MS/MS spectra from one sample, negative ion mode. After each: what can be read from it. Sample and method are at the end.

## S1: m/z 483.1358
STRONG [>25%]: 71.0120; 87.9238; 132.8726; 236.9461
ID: Ion formula probably C18H27O15-. A better scan would help confirm this. Much of the strong signal is not assigned to this ion. RT = 1.6 min CE 60.

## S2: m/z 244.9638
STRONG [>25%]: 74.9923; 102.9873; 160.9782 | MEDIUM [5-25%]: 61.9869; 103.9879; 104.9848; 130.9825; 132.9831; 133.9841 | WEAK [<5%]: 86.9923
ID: Reads as inorganic or metal-containing ion. Confidence 0.65. RT = 1.1 min CE 60.

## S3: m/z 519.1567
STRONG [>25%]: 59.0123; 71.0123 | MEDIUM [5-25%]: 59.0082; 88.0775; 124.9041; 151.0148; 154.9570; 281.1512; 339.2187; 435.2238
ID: Ion formula probably C18H31O17-. A better scan would help confirm this. Much of the strong signal is not assigned to this ion. RT = 1.5 min CE 60.

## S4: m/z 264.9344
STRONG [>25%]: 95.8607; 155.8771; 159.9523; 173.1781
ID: Reads as inorganic or metal-containing ion. Confidence 0.65. RT = 1.2 min CE 60.

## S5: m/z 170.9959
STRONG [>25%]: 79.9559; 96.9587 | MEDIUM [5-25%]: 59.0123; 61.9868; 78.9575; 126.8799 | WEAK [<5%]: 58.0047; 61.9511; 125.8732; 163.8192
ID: Reads as inorganic or metal-containing ion. Confidence 0.80. RT = 1.4 min CE 60.

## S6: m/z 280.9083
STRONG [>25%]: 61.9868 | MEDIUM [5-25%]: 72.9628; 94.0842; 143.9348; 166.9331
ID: Reads as inorganic or metal-containing ion. Confidence 0.65. RT = 1.2 min CE 60.

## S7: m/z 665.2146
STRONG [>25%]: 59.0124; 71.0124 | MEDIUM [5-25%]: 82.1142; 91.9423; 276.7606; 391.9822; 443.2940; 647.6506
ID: Ion formula probably C24H41O21-. A better scan would help confirm this. RT = 1.5 min CE 60.

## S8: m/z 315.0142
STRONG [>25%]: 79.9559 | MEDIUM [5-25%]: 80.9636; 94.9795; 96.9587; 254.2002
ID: Reads as inorganic or metal-containing ion. Confidence 0.80. RT = 1.4 min CE 60.

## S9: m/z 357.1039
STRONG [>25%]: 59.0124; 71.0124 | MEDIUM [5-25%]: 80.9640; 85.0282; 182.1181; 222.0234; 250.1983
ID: Composition C12H21O12-; not identified further. RT = 1.5 min CE 60.

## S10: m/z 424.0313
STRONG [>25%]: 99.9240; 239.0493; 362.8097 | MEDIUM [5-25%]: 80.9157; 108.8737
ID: Reads as inorganic or metal-containing ion. Confidence 0.65. RT = 1.3 min CE 60.

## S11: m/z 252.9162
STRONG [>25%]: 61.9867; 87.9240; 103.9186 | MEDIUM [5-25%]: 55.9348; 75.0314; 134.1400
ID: Reads as inorganic or metal-containing ion. A better scan would help confirm this. Confidence 0.78. RT = 0.2 min CE 60.

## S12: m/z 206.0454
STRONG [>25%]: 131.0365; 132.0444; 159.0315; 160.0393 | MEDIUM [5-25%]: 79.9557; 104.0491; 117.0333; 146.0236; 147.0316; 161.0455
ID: Ion formula probably C10H8NO4-. RT = 2.8 min CE 60.

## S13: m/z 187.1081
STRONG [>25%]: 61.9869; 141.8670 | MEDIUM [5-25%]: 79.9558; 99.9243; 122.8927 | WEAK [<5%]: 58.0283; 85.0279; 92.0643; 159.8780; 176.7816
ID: Reads as inorganic or metal-containing ion. Confidence 0.80. RT = 2.7 min CE 60.

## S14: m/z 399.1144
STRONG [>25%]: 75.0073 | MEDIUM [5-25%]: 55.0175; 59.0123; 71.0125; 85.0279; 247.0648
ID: Composition C14H23O13-; not identified further. A better scan would help confirm this. Much of the strong signal is not assigned to this ion. RT = 2.1 min CE 60.

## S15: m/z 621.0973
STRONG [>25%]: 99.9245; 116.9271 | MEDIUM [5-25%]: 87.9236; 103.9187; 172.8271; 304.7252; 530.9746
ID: Reads as inorganic or metal-containing ion. Confidence 0.65. RT = 1.5 min CE 60.

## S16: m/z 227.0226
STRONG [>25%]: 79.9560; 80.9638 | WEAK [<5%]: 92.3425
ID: Composition C6H11O7S-; not identified further. A better scan would help confirm this. RT = 1.4 min CE 60.

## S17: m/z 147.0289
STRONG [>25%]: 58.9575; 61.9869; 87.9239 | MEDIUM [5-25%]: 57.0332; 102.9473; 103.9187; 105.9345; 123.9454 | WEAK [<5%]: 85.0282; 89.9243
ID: Reads as inorganic or metal-containing ion. Confidence 0.80. The spectrum may be mixed. RT = 2.4 min CE 60.

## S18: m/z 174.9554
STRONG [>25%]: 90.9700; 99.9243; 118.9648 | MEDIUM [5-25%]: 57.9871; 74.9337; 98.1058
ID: Reads as inorganic or metal-containing ion. Confidence 0.80. RT = 0.1 min CE 60.

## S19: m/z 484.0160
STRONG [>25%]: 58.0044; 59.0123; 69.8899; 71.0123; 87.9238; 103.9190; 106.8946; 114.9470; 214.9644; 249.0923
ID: Reads as inorganic or metal-containing ion. Confidence 0.80. RT = 1.5 min CE 60.

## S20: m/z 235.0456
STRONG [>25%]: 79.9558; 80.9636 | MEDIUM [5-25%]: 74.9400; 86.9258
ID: Reads as inorganic or metal-containing ion. Confidence 0.65. RT = 1.5 min CE 60.

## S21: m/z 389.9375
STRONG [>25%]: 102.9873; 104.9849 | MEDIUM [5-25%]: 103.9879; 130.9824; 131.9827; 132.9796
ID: Reads as inorganic or metal-containing ion. Confidence 0.80. RT = 1.0 min CE 60.

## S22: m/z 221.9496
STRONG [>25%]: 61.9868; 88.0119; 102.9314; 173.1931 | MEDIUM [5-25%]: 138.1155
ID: Reads as inorganic or metal-containing ion. A better scan would help confirm this. Confidence 0.78. RT = 2.2 min CE 60.

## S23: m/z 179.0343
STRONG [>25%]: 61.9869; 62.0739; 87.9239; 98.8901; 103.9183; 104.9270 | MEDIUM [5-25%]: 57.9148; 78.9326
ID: Reads as inorganic or metal-containing ion. Confidence 0.80. RT = 2.9 min CE 60.

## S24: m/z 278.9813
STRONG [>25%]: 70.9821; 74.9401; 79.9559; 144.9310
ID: Reads as inorganic or metal-containing ion. Confidence 0.65. RT = 1.3 min CE 60.

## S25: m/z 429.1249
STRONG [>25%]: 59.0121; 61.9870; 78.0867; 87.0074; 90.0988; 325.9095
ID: Ion formula probably C15H25O14-. This ion alone may not settle the call. Much of the strong signal is not assigned to this ion. RT = 1.6 min CE 60.

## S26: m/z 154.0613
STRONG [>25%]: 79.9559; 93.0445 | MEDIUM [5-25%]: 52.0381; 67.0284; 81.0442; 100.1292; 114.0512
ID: Likely formula C6H9N3O2 ([M-H]-, ion C6H8N3O2-). Much of the strong signal is not assigned to this ion. RT = 1.2 min CE 60.

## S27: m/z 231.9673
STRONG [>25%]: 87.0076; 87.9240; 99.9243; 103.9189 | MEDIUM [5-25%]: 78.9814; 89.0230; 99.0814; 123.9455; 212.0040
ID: Reads as inorganic or metal-containing ion. Confidence 0.80. RT = 2.1 min CE 60.

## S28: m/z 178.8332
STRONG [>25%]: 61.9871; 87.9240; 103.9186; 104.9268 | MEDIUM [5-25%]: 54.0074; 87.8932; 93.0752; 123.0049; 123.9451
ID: Reads as inorganic or metal-containing ion. Confidence 0.80. RT = 0.4 min CE 60.

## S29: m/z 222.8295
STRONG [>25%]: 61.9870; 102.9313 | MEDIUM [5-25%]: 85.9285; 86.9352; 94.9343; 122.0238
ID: Reads as inorganic or metal-containing ion. A better scan would help confirm this. Confidence 0.78. RT = 2.3 min CE 60.

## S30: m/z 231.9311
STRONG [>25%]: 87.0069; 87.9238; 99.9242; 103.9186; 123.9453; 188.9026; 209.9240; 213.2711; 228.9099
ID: Reads as inorganic or metal-containing ion. Confidence 0.80. RT = 2.2 min CE 60.

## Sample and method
Instrument: Thermo Q Exactive Orbitrap
Run type: pooled QC
Run details: chromatography: Reversed phase; ACQUITY UPLC HSS T3 (100 x 2.1mm, 1.8um); duration: 2 weeks; material: Feces
Project: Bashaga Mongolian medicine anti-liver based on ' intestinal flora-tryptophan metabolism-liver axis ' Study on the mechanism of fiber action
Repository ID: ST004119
